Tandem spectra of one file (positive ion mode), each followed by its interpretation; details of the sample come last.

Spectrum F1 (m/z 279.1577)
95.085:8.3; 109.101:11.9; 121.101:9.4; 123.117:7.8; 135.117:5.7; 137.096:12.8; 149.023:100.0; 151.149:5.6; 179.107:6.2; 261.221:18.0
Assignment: Likely formula C16H22O4 ([M+H]+, ion C16H23O4+). Likely class: Benzene and substituted derivatives. tR 13.7 min.
Chance of each structure for C16H22O4 [M+H]+: Dibutyl phthalate, CCCCOC(=O)c1ccccc1C(=O)OCCCC 20%; MEHP, CCCCC(CC)COC(=O)c1ccccc1C(=O)O 8%; Diisobutyl phthalate, CC(C)COC(=O)c1ccccc1C(=O)OCC(C)C 7%; Octyl hydrogen phthalate, CCCCCCCCOC(=O)c1ccccc1C(=O)O 6%; 2-octan-2-yloxycarbonylbenzoic acid, CCCCCCC(C)OC(=O)c1ccccc1C(=O)O 3%; none of these 56%
Annotated peaks: 95.085 = C7H11+; 109.101 = C8H13+; 121.101 = C9H13+; 123.117 = C9H15+; 135.117 = C10H15+; 137.096 = C9H13O+; 149.023 = C8H5O3+; 151.149 = C11H19+

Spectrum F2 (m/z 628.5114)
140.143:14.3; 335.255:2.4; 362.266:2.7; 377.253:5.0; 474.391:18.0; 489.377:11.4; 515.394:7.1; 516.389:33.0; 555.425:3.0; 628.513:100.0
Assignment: Formula candidates: C36H70NO7+ (score 0.86, explains 82%). If C36H70NO7+: peaks explained: 555.425 C32H59O7+, 516.389 C28H54NO7+, 515.394 C29H55O7+, 489.377 C27H53O7+, 377.253 C19H37O7+. tR 13.9 min.

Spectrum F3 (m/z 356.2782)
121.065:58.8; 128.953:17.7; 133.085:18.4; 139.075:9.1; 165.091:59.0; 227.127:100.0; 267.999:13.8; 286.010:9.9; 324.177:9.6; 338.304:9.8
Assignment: [M+NH4]+ of C20H34O4; best candidate, uncertain: CC(C)(C)CC(C)(C)c1ccc(OCCOCCOCCO)cc1. tR 15.0 min.
Chance of each structure for C20H34O4 [M+NH4]+: CC(C)(C)CC(C)(C)c1ccc(OCCOCCOCCO)cc1 61%; CCCCCC(C)(C)c1ccc(OCCOCCOCCO)cc1 6%; none of these 33%
Annotated peaks: 121.065 = C8H9O+; 139.075 = C8H11O2+; 165.091 = C10H13O2+; 227.127 = C12H19O4+

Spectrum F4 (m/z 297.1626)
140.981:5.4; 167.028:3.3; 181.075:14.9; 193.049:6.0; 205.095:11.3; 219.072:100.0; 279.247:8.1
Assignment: Composition C23H21+; not identified further. A better scan would help confirm this. Some main peaks are unassigned, so the spectrum may be mixed. tR 14.9 min.

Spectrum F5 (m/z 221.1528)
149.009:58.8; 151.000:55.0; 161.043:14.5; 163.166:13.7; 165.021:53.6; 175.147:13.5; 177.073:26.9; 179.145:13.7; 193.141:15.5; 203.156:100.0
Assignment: Composition C14H21O2+; not identified further. A better scan would help confirm this. Some main peaks are unassigned, so the spectrum may be mixed. tR 12.8 min.

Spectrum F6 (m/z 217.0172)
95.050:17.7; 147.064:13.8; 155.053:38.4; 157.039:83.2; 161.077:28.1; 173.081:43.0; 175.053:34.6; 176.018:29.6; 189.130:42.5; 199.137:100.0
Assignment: No confident match or formula. tR 12.8 min.

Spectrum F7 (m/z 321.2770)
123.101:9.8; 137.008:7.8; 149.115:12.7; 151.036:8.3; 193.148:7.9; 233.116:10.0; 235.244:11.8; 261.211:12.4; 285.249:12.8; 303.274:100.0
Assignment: Composition C21H37O2+; not identified further. A better scan would help confirm this. Some main peaks are unassigned, so the spectrum may be mixed. tR 15.4 min.

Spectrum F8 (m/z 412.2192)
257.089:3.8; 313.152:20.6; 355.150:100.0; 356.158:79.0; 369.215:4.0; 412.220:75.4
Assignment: Best ion formula, uncertain: C21H31N3NaO4+. This ion alone may not settle the call. tR 13.2 min.
Annotated peaks: 313.152 = C16H22N2NaO3+ loss of C5H9NO; 355.150 = C17H22N3NaO4+•; 356.158 = C17H23N3NaO4+ loss of C4H8; 369.215 = C20H30N2NaO3+ loss of HNCO; 412.220 = C21H31N3NaO4+ precursor

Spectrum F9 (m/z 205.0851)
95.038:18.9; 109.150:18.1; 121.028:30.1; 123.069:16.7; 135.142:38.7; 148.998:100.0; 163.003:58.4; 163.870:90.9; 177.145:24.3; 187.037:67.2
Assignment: Composition C12H13O3+; not identified further. A better scan would help confirm this. Some main peaks are unassigned, so the spectrum may be mixed. tR 13.8 min.

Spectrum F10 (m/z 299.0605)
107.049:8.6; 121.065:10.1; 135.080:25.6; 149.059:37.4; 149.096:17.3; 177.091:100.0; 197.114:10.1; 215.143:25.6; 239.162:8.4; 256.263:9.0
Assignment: Formula candidates: C13H16ClN2O2S+ (score 0.34, explains 56%). tR 12.3 min.

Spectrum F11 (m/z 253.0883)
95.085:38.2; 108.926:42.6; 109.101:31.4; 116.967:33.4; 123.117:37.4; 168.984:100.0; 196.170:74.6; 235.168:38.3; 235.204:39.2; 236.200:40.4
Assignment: By mass alone: 123.117 C9H15+, 109.101 C8H13+, 95.085 C7H11+. tR 13.1 min.

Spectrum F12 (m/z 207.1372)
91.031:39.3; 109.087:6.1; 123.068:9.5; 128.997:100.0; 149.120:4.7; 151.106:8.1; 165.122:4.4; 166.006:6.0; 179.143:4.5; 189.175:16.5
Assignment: Composition C13H19O2+; not identified further. A better scan would help confirm this. Some main peaks are unassigned, so the spectrum may be mixed. tR 14.6 min.

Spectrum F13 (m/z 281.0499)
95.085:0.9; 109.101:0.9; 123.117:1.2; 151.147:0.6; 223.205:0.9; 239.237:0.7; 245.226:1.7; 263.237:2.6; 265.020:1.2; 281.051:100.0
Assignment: Unknown. tR 15.5 min.

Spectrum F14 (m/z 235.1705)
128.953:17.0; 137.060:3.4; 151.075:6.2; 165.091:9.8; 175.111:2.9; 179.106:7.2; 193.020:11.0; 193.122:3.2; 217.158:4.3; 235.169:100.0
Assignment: No annotation. tR 13.5 min.

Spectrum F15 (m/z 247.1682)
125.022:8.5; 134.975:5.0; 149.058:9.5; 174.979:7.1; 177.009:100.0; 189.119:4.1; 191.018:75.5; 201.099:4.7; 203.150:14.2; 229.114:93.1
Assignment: Composition C16H23O2+; not identified further. A better scan would help confirm this. Some main peaks are unassigned, so the spectrum may be mixed. tR 12.1 min.

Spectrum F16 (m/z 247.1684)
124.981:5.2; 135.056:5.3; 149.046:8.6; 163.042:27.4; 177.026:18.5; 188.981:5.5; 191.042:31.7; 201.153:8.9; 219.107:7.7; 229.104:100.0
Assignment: Composition C16H23O2+; not identified further. A better scan would help confirm this. Some main peaks are unassigned, so the spectrum may be mixed. tR 13.2 min.

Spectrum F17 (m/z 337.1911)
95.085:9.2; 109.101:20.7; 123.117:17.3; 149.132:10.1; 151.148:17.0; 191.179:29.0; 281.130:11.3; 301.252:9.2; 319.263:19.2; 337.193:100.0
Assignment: Losses from the precursor: C4H8 to 281.130. By mass alone: 151.148 C11H19+, 149.132 C11H17+, 123.117 C9H15+, 109.101 C8H13+, 95.085 C7H11+. tR 14.2 min.

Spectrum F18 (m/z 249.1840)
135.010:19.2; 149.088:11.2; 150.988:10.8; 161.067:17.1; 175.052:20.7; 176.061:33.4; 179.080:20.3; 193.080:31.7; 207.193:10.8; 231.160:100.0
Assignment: Composition C16H25O2+; not identified further. A better scan would help confirm this. Some main peaks are unassigned, so the spectrum may be mixed. tR 13.7 min.

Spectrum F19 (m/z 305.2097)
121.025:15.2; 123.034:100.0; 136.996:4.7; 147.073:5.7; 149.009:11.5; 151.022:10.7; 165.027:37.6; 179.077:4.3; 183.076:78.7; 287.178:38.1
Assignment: Composition C19H29O3+; not identified further. A better scan would help confirm this. Some main peaks are unassigned, so the spectrum may be mixed. tR 15.4 min.

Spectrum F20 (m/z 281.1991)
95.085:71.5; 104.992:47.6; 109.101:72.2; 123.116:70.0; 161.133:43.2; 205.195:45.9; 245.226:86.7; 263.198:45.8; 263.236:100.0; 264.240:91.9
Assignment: By mass alone: 161.133 C12H17+, 123.116 C9H15+, 109.101 C8H13+, 95.085 C7H11+. tR 13.4 min.

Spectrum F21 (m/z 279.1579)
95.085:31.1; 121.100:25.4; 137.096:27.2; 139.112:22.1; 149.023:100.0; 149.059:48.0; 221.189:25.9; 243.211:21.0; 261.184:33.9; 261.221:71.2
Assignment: Likely formula C16H22O4 ([M+H]+, ion C16H23O4+). Likely class: Benzene and substituted derivatives. tR 12.7 min.
Annotated peaks: 95.085 = C7H11+; 121.100 = C9H13+; 137.096 = C9H13O+; 139.112 = C9H15O+; 149.023 = C8H5O3+; 149.059 = C9H9O2+

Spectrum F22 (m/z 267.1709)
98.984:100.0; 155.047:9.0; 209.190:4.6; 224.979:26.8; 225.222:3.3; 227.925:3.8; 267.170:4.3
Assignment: [M+H]+ of C12H27O4P; probably Tributyl phosphate, CCCCOP(=O)(OCCCC)OCCCC or a near isomer. A better scan would help confirm this. tR 13.6 min.
Chance of each structure for C12H27O4P [M+H]+: Tributyl phosphate, CCCCOP(=O)(OCCCC)OCCCC 13%; Dodecyl dihydrogen phosphate, CCCCCCCCCCCCOP(=O)(O)O 3%; none of these 84%
Annotated peaks: 98.984 = H4O4P+; 155.047 = C4H12O4P+; 267.170 = C12H28O4P+ precursor

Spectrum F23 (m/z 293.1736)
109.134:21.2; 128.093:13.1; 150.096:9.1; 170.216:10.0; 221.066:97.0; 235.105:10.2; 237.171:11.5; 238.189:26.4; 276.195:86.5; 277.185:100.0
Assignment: Composition C17H25O4+; not identified further. A better scan would help confirm this. Some main peaks are unassigned, so the spectrum may be mixed. tR 12.2 min.

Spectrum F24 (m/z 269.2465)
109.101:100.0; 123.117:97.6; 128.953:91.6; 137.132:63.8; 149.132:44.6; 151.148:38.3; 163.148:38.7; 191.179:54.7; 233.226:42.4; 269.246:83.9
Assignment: Likely formula C17H32O2 ([M+H]+, ion C17H33O2+). tR 13.9 min.
Annotated peaks: 109.101 = C8H13+; 123.117 = C9H15+; 137.132 = C10H17+; 151.148 = C11H19+; 191.179 = C14H23+ loss of C3H10O2; 233.226 = C17H29+ loss of 2 H2O; 269.246 = C17H33O2+ precursor

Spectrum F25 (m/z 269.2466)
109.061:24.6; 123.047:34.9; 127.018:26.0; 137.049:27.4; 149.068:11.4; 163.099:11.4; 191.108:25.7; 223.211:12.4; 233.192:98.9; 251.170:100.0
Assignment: Composition C17H33O2+; not identified further. A better scan would help confirm this. Some main peaks are unassigned, so the spectrum may be mixed. tR 12.8 min.

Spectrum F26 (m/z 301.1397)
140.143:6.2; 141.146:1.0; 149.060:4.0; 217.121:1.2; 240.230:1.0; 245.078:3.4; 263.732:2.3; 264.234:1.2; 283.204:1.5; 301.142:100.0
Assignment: Best ion formula, uncertain: C16H22NaO4+. tR 13.7 min.

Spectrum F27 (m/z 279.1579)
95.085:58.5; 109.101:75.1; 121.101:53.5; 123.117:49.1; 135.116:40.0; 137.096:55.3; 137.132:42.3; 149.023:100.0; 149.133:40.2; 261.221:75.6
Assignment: Likely formula C16H22O4 ([M+H]+, ion C16H23O4+). Likely class: Benzene and substituted derivatives. tR 15.7 min.
Chance of each structure for C16H22O4 [M+H]+: Dibutyl phthalate, CCCCOC(=O)c1ccccc1C(=O)OCCCC 20%; Diisobutyl phthalate, CC(C)COC(=O)c1ccccc1C(=O)OCC(C)C 11%; MEHP, CCCCC(CC)COC(=O)c1ccccc1C(=O)O 6%; Octyl hydrogen phthalate, CCCCCCCCOC(=O)c1ccccc1C(=O)O 4%; none of these 59%
Annotated peaks: 95.085 = C7H11+; 109.101 = C8H13+; 121.101 = C9H13+; 123.117 = C9H15+; 135.116 = C10H15+; 137.096 = C9H13O+; 137.132 = C10H17+; 149.023 = C8H5O3+; 149.133 = C11H17+

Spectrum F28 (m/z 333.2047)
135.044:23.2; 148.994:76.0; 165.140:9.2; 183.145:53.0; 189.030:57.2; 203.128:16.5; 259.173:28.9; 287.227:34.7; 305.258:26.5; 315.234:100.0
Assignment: Best ion formula, uncertain: C20H29O4+. Some main peaks are unassigned, so the spectrum may be mixed. tR 14.1 min.

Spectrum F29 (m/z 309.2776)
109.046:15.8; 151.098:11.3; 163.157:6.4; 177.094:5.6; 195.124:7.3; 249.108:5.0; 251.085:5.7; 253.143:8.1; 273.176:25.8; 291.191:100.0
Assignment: Composition C20H37O2+; not identified further. A better scan would help confirm this. Some main peaks are unassigned, so the spectrum may be mixed. tR 13.1 min.

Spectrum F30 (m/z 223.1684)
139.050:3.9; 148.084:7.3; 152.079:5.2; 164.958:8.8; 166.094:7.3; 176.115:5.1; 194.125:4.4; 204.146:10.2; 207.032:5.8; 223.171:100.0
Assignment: No annotation. tR 13.2 min.

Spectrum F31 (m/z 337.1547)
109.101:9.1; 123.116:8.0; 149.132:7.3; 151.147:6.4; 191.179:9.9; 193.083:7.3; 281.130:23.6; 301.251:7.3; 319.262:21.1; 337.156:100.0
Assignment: By mass alone: 151.147 C11H19+, 149.132 C11H17+, 123.116 C9H15+, 109.101 C8H13+. tR 15.2 min.

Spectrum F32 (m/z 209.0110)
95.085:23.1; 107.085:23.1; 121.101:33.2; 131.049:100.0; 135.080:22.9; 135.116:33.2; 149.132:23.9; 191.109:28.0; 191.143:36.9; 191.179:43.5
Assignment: Unassigned. tR 12.5 min.

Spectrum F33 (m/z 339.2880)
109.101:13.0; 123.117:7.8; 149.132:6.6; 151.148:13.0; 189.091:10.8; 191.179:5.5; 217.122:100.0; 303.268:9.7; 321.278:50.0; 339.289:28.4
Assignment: Composition C21H39O3+; not identified further. tR 15.2 min.

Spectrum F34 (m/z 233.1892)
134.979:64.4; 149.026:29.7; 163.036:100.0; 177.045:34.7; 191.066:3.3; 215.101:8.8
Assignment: Composition C16H25O+; not identified further. A better scan would help confirm this. Some main peaks are unassigned, so the spectrum may be mixed. tR 14.5 min.

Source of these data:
Organism or sample type: Homo sapiens
Mass spectrometer: LTQ Orbitrap Velos
Study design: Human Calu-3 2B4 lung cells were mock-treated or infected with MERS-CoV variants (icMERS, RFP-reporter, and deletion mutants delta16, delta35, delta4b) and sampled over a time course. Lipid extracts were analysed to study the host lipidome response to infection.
Treatment: MERS-CoV expressing RFP infection
Material: Calu-3 2B4 cells
Method: lipidomics, positive mode
Time: 0 hours
Data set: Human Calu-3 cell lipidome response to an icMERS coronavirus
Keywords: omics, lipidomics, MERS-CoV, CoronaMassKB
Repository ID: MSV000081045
